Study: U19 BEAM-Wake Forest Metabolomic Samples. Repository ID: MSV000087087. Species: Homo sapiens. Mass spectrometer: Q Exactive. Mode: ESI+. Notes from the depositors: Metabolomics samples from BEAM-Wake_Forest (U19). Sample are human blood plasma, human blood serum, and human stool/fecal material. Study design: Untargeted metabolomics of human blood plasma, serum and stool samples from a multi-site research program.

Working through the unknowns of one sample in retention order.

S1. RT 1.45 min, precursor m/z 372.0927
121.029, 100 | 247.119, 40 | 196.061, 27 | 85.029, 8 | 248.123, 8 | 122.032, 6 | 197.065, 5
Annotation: Precursor loses C6H8O6 to 196.061. Fragments with one fitting formula: 85.029 C4H5O2+. No confident formula. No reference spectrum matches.

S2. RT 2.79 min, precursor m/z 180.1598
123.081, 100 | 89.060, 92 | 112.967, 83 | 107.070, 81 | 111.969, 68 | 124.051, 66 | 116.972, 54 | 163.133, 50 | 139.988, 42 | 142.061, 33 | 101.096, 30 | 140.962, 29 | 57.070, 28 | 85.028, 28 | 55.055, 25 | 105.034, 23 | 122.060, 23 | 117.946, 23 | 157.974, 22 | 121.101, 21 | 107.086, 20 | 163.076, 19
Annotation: Precursor loses NH3 to 163.133. Best ion formula, uncertain: C8H22NO3+. Much of the strong signal is not assigned to this ion.

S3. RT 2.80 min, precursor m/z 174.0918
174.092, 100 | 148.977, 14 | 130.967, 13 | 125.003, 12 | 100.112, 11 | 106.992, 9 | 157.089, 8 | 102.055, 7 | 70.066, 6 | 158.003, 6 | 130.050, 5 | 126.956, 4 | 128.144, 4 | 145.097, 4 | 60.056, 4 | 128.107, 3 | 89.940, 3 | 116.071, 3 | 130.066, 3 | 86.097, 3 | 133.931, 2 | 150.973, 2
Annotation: Best ion formula, uncertain: C11H12NO+.

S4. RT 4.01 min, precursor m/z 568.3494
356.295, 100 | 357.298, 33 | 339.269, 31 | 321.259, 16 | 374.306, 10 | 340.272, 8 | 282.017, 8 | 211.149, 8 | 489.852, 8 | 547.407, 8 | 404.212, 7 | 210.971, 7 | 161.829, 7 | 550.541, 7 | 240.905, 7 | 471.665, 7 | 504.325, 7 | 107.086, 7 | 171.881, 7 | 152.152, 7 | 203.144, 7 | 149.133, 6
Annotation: Best ion formula, uncertain: C30H50NO9+. This ion alone may not settle the call. Estimated probability 0.88.

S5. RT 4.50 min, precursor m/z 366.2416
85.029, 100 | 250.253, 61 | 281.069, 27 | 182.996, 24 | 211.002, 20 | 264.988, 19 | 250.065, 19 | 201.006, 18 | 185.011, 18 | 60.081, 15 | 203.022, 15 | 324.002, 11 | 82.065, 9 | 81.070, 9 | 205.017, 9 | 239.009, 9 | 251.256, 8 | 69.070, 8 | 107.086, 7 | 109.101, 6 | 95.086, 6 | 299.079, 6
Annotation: Best ion formula, uncertain: C17H37NO5P+. This scan alone may not settle the call. Much of the strong signal is not assigned to this ion.

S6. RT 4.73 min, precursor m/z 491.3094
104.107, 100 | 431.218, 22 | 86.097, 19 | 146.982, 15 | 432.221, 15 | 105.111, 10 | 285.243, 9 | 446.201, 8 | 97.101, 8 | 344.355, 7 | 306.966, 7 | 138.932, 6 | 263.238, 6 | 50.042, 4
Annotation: Fragments with one fitting formula: 104.107 C5H14NO+, 97.101 C7H13+, 86.097 C5H12N+. Often a marker: 104.107 (choline), 86.097 (leucine or isoleucine immonium); isomers are possible. No confident formula. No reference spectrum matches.

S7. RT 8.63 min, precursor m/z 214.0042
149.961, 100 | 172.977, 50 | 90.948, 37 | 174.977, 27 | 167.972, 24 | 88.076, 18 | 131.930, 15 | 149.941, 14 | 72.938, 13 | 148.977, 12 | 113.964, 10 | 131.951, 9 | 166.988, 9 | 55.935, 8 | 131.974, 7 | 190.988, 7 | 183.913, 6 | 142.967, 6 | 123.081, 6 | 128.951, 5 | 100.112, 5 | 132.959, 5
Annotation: Reads as inorganic or metal-containing ion. Estimated probability 0.80.
